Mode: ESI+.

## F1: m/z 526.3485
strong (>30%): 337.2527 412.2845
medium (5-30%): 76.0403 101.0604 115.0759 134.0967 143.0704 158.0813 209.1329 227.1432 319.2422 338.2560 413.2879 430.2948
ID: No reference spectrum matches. Tentative formulas, best first: C27H48N3O7+ (score 0.25, explains 80%); C25H53NO8P+ (score 0.17, explains 83%). Fragments with one fitting formula: 134.0967 C9H12N+, 115.0759 C6H11O2+, 101.0604 C5H9O2+. Observed at 7.4 min.

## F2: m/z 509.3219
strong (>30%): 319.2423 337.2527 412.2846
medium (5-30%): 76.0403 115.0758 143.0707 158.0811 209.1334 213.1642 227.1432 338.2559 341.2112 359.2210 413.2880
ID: Ion formula probably C27H45N2O7+. Observed at 7.4 min.

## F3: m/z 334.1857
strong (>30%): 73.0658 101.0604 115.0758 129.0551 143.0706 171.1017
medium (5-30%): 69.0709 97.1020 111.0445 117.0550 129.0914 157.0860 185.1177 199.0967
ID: Ion formula probably C15H28NO7+. A better scan would help confirm this. Observed at 7.4 min.

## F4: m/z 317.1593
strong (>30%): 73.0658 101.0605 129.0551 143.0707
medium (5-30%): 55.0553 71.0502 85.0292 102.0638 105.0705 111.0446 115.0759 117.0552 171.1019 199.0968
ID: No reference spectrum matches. Formula: undetermined. Losses from the precursor: C6H10O4 to 171.1019. Fragments with one fitting formula: 129.0551 C6H9O3+, 105.0705 C8H9+, 101.0605 C5H9O2+. Observed at 7.4 min.

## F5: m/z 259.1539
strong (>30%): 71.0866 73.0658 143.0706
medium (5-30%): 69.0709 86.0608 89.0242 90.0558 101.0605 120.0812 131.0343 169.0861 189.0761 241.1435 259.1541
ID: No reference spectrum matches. Formula: undetermined. Losses from the precursor: H2O to 241.1435. Fragments with one fitting formula: 120.0812 C8H10N+, 101.0605 C5H9O2+, 89.0242 C3H5O3+. Observed at 7.5 min.

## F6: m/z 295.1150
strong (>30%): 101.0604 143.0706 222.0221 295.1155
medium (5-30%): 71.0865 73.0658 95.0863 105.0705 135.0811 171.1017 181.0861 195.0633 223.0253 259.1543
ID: Ion formula probably C13H20NaO6+. Observed at 7.5 min.

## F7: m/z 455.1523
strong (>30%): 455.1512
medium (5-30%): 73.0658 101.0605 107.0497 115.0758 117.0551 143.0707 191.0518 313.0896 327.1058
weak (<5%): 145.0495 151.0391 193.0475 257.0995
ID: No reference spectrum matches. Formula: undetermined. Fragments with one fitting formula: 117.0551 C5H9O3+, 115.0758 C6H11O2+, 101.0605 C5H9O2+. Observed at 7.5 min.

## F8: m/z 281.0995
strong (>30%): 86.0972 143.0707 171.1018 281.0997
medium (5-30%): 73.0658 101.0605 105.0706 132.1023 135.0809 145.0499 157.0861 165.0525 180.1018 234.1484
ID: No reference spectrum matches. Formula: undetermined. Fragments with one fitting formula: 135.0809 C9H11O+, 132.1023 C6H14NO2+, 101.0605 C5H9O2+. Observed at 7.5 min.

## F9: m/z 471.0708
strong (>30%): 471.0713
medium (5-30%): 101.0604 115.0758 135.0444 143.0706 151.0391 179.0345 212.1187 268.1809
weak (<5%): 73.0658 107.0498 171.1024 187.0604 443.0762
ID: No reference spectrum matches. Formula: undetermined. Fragments with one fitting formula: 115.0758 C6H11O2+, 107.0498 C7H7O+, 101.0604 C5H9O2+. Observed at 7.5 min.

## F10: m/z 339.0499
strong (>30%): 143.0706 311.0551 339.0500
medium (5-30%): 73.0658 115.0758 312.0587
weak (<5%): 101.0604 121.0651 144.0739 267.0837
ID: Ion formula probably C18H11O7+. Another ion of the same compound would help confirm this. Observed at 7.5 min.

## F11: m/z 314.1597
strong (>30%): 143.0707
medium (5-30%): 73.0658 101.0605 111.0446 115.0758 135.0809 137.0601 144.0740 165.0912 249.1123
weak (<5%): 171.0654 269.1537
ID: Fragments: 165.0912 C10H13O2+, 115.0758 C6H11O2+, 73.0658 C4H9O+. Likely formula C15H20O6 ([M+NH4]+, ion C15H24NO6+). Observed at 7.5 min.

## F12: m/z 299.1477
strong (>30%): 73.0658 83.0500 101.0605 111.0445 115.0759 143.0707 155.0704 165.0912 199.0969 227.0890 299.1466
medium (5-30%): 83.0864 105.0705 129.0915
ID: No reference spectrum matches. Formula: undetermined. Fragments with one fitting formula: 115.0759 C6H11O2+, 111.0445 C6H7O2+, 101.0605 C5H9O2+. Observed at 7.5 min.

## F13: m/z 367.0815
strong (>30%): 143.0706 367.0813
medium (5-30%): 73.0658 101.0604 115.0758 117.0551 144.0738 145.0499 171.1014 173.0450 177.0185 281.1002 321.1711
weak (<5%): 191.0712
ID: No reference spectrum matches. Tentative formulas, best first: C20H15O7+ (score 0.55, explains 68%). Fragments with one fitting formula: 117.0551 C5H9O3+, 115.0758 C6H11O2+, 101.0604 C5H9O2+. Observed at 7.5 min.

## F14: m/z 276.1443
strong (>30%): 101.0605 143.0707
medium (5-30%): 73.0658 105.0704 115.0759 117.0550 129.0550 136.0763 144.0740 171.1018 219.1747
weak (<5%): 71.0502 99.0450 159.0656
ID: Ion formula probably C12H22NO6+. A better scan would help confirm this. Observed at 7.5 min.

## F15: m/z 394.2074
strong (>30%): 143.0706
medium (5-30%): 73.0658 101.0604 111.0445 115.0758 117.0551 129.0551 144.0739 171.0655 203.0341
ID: Ion formula probably C17H32NO9+. Observed at 7.5 min.

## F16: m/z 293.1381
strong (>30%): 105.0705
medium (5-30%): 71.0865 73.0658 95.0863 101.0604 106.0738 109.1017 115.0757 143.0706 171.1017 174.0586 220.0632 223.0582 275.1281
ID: Likely formula C16H20O5 ([M+H]+, ion C16H21O5+). Observed at 7.5 min.

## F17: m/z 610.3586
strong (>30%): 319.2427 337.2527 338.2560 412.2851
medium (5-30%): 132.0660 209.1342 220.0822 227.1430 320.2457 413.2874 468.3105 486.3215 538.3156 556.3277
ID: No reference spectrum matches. Formula: undetermined. Losses from the precursor: 3 H2O to 556.3277. Fragments with one fitting formula: 132.0660 C5H10NO3+. Observed at 7.5 min.

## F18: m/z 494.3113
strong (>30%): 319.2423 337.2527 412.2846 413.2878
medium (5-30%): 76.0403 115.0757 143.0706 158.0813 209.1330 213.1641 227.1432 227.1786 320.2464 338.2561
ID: Likely formula C27H43NO7 ([M+H]+, ion C27H44NO7+). Class: Steroids and steroid derivatives. Observed at 7.5 min.
Candidates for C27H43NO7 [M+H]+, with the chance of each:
CC(CCC(=O)NCC(=O)O)C1CCC2C3C(O)CC4CC(OC=O)CCC4(C)C3CC(O)C12C (in silico) 7%
CC(CCC(=O)NCC(=O)O)C1CCC2C3C(OC=O)CC4CC(O)CCC4(C)C3CC(O)C12C (in silico) 3%
not listed 90%

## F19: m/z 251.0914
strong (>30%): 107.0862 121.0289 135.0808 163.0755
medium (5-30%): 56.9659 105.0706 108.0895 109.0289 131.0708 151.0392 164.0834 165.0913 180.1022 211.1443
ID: Ion formula probably C13H15O5+. Observed at 7.5 min.

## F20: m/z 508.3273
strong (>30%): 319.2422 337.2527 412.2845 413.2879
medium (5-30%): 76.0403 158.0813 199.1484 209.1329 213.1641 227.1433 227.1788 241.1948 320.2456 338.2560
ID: Peaks explained: 412.2845 C26H38NO3+, 227.1433 C16H19O+, 158.0813 C7H12NO3+, 76.0403 C2H6NO2+. Likely formula C28H45NO7 ([M+H]+, ion C28H46NO7+). Observed at 7.5 min.

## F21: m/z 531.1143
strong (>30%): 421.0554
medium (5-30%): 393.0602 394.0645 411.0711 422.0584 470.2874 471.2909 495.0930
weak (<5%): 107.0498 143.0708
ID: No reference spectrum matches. Formula: undetermined. Observed at 7.5 min.

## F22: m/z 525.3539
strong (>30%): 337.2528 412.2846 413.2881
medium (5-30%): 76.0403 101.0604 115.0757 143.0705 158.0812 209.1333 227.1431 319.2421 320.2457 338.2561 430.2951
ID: Assigned ions: 430.2951 C26H40NO4+, 412.2846 C26H38NO3+, 101.0604 C5H9O2+. Likely formula C28H45NO7 ([M+NH4]+, ion C28H49N2O7+). Observed at 7.5 min.
Candidates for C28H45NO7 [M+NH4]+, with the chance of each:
CC(=O)OC1CCC2(C)C(C1)CC(O)C1C2CC(O)C2(C)C(C(C)CCC(=O)NCC(=O)O)CCC12 (in silico) 9%
CC(=O)OC1CC2C(C(O)CC3CC(O)CCC32C)C2CCC(C(C)CCC(=O)NCC(=O)O)C12C (in silico) 4%
CC(=O)OC1CC2CC(O)CCC2(C)C2CC(O)C3(C)C(C(C)CCC(=O)NCC(=O)O)CCC3C12 (in silico) 4%
not listed 83%

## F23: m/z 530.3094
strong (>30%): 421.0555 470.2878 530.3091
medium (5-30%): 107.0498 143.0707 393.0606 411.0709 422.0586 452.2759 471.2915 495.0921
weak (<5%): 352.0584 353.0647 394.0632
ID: The ion is C28H45NNaO7+. A better scan would help confirm this. Observed at 7.6 min.

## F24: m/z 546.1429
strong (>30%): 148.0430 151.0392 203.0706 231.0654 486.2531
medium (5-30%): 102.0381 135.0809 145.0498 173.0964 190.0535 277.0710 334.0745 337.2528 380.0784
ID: Ion formula probably C26H28NO10S+. Observed at 7.6 min.

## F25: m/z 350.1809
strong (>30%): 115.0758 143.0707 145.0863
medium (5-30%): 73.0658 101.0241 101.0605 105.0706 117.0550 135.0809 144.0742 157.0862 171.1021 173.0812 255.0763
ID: Likely formula C15H24O8 ([M+NH4]+, ion C15H28NO8+). Observed at 7.6 min.

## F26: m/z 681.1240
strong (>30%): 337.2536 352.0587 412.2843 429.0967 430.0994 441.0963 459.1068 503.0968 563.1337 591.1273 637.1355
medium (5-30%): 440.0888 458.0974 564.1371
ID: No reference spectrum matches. Formula: undetermined. Losses from the precursor: CO2 to 637.1355. Observed at 7.6 min.

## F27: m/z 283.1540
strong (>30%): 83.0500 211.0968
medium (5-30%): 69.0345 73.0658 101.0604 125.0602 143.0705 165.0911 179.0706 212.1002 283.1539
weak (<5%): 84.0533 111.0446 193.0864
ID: Likely formula C15H22O5 ([M+H]+, ion C15H23O5+). Observed at 7.6 min.

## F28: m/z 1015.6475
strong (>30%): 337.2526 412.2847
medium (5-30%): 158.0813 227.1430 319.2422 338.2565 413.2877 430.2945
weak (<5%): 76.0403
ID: Fragment formulas: 412.2847 C26H38NO3+, 337.2526 C24H33O+. Ion formula probably C56H91N2O14+. Class: Steroids and steroid derivatives. Observed at 7.6 min.
Candidates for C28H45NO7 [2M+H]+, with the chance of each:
CC(=O)OC1CCC2(C)C(C1)CC(O)C1C2CC(O)C2(C)C(C(C)CCC(=O)NCC(=O)O)CCC12 (in silico) 7%
CC(=O)OC1CC2CC(O)CCC2(C)C2CC(O)C3(C)C(C(C)CCC(=O)NCC(=O)O)CCC3C12 (in silico) 5%
CC(=O)OC1CC2C(C(O)CC3CC(O)CCC32C)C2CCC(C(C)CCC(=O)NCC(=O)O)C12C (in silico) 3%
not listed 85%

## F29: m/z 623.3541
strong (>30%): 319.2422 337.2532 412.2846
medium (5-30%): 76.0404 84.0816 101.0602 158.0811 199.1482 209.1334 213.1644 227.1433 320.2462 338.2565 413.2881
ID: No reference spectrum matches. Tentative formulas, best first: C32H51N2O10+ (score 0.10, explains 95%). Fragments with one fitting formula: 101.0602 C5H9O2+, 84.0816 C5H10N+. Observed at 7.6 min.

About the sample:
Organism: Fusarium fujikuroi
Acquired on: Q Exactive
Run details: medium: high-nitrogen ICI medium (60 mM NH4NO3); treatment: conditioned medium of R. solanacearum GMI1000 (ralsolamycin producer); material: culture extract
Title: Fusarium
Tags: Co-Culture 10% ICI 100% ICI
